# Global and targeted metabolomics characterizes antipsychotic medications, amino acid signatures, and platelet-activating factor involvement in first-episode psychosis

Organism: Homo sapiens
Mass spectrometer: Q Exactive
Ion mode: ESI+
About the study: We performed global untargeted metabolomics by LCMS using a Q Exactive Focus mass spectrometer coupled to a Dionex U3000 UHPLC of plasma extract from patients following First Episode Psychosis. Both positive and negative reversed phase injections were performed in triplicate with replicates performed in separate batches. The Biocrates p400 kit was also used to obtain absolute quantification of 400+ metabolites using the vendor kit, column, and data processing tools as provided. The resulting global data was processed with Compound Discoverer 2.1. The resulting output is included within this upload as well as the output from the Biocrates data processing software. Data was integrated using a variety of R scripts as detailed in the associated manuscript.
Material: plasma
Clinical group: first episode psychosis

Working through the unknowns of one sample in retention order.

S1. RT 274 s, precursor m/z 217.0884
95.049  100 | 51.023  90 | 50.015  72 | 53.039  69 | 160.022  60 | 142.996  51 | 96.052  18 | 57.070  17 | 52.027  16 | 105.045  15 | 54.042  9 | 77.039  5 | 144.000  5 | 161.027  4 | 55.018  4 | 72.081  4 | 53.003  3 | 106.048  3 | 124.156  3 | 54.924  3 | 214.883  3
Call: By mass alone: 95.049 C6H7O+, 57.070 C4H9+, 53.039 C4H5+, 51.023 C4H3+. Tentative formulas, best first: C10H17O3S+ 0.18.

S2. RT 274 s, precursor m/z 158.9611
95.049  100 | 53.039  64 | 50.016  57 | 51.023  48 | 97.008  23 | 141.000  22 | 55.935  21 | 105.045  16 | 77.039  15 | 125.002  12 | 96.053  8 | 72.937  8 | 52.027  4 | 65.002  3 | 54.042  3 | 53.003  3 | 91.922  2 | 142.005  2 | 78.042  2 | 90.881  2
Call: Likely iron adduct ion: FeC3H5NO3+. This scan alone may not settle the call. Confidence 0.95.

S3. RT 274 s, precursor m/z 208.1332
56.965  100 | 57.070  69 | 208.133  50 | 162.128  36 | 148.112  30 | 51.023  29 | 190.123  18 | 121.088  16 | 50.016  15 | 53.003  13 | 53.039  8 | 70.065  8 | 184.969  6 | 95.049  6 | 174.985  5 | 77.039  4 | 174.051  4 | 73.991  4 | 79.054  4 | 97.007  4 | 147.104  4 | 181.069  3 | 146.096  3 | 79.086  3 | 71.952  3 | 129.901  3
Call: Tentative composition C12H18NO2+. Confidence 0.85.
Assigned peaks: 50.016: C4H2+• | 51.023: C4H3+ | 53.003: C3HO+ | 53.039: C4H5+ | 57.070: C4H9+ | 70.065: C4H8N+ | 77.039: C6H5+ | 79.054: C6H7+ | 95.049: C6H7O+ | 121.088: C8H11N+• | 148.112: C10H14N+ (loss of C2H4O2) | 162.128: C11H16N+ (loss of CH2O2) | 190.123: C12H16NO+ (loss of H2O) | 208.133: C12H18NO2+ precursor

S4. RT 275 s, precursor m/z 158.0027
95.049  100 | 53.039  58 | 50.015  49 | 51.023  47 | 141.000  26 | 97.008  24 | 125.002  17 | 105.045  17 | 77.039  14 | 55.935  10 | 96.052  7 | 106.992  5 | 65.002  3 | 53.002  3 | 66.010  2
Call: By mass alone: 51.023 C4H3+.

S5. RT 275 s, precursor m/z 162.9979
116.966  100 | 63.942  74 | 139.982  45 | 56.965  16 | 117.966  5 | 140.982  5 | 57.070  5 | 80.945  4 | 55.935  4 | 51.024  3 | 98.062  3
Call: Reads as inorganic or metal-containing ion. Confidence 0.80.

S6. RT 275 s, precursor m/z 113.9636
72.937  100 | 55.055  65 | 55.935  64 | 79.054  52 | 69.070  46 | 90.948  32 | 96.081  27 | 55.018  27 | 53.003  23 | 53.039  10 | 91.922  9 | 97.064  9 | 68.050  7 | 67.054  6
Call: Likely iron adduct ion: FeC2H4NO+. Confidence 0.93.

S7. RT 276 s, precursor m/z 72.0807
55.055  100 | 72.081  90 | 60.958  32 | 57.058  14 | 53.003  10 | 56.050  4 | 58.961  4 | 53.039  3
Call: Composition C4H10N+; not identified further. Confidence 1.00.
Assigned peaks: 55.055: C4H7+ (loss of NH3) | 56.050: C3H6N+ (loss of CH4) | 72.081: C4H10N+ precursor

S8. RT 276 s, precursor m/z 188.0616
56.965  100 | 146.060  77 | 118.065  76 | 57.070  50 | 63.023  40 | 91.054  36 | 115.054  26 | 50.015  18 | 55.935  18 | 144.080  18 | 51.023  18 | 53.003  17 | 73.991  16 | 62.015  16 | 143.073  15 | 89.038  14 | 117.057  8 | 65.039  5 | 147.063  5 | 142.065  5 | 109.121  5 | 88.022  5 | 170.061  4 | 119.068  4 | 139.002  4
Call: No confident match or formula.

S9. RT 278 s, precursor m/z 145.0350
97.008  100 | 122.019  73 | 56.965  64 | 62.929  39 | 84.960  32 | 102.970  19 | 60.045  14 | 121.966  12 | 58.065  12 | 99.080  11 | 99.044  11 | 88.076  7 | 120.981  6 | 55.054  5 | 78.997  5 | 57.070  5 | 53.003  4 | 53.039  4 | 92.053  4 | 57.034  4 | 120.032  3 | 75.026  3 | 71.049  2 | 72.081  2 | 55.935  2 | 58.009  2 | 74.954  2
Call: By mass alone: 99.044 C5H7O2+.

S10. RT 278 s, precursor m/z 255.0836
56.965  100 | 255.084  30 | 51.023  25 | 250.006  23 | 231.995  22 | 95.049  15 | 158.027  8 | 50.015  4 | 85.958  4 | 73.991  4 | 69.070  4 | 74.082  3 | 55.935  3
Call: By mass alone: 95.049 C6H7O+, 51.023 C4H3+.

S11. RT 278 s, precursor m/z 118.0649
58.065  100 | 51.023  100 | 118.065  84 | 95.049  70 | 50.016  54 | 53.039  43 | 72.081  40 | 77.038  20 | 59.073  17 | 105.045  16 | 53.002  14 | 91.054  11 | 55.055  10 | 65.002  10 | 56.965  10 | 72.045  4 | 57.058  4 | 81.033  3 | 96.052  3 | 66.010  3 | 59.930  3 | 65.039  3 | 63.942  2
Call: Composition C8H8N+; not identified further.

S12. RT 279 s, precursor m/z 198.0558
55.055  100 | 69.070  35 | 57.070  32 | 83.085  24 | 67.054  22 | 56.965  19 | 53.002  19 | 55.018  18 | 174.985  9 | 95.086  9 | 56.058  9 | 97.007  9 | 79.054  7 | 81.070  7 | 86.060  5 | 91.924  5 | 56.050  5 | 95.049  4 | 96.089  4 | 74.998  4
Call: Not annotated.

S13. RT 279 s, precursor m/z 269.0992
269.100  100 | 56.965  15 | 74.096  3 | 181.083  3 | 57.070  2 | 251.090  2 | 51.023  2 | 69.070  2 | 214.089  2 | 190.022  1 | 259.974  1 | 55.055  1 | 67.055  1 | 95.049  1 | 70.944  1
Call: Tentative composition C11H18NaO6+.

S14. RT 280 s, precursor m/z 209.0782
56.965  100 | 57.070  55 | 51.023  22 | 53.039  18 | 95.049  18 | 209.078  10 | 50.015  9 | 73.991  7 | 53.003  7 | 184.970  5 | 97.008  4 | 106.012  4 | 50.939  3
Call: By mass alone: 95.049 C6H7O+, 57.070 C4H9+, 53.039 C4H5+, 51.023 C4H3+.

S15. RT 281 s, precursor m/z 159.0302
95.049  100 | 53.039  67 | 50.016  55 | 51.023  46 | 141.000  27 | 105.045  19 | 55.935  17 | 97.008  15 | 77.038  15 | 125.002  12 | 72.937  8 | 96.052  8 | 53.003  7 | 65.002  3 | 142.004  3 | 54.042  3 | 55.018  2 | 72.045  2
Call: Composition C6H8NO2S+; not identified further. Likely class: Benzene and substituted derivatives. The selected precursor is its M+1 isotope peak. Confidence 0.98.

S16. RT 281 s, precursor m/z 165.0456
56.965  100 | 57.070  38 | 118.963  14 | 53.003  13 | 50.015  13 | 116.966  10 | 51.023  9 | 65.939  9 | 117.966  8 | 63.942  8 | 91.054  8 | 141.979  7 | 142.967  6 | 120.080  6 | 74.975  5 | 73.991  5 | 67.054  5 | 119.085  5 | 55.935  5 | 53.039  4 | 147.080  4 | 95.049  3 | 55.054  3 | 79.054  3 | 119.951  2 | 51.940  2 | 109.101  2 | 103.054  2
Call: By mass alone: 91.054 C7H7+, 51.023 C4H3+.

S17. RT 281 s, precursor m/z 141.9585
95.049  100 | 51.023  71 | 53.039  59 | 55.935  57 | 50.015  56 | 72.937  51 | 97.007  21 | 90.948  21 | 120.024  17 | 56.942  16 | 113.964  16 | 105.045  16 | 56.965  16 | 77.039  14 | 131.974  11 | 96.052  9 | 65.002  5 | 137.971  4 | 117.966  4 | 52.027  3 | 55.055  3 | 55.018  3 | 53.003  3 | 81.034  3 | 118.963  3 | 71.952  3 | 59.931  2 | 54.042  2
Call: Likely iron adduct ion: FeC3H4NO2+. Confidence 0.97.

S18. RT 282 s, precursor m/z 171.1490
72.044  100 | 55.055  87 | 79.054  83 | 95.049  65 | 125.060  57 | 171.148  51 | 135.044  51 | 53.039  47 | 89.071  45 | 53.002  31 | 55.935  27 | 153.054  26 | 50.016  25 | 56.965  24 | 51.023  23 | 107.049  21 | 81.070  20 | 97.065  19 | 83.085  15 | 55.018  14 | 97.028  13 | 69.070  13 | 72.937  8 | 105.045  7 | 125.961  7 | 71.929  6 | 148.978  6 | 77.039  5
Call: Ion C9H19N2O+, likely [M+H]+ of C9H18N2O; structure open. Confidence 0.79.
Assigned peaks: 50.016: C4H2+• | 51.023: C4H3+ | 53.002: C3HO+ | 53.039: C4H5+ | 55.018: C3H3O+ | 55.055: C4H7+ | 69.070: C5H9+ | 72.044: C3H6NO+ (loss of C6H13N) | 77.039: C6H5+ (loss of C3H14N2O) | 79.054: C6H7+ (loss of C3H12N2O) | 81.070: C6H9+ (loss of C3H10N2O) | 83.085: C6H11+ (loss of C3H8N2O) | 89.071: C3H9N2O+ (loss of C6H10) | 97.065: C6H9O+ (loss of C3H10N2) | 171.148: C9H19N2O+ precursor

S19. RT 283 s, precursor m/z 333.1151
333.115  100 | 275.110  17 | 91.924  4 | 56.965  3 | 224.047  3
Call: Tentative composition C12H22NaO9+. This scan alone may not settle the call. Confidence 0.86.
Assigned peaks: 275.110: C10H20NaO7+ (loss of C2H2O2) | 333.115: C12H22NaO9+ precursor
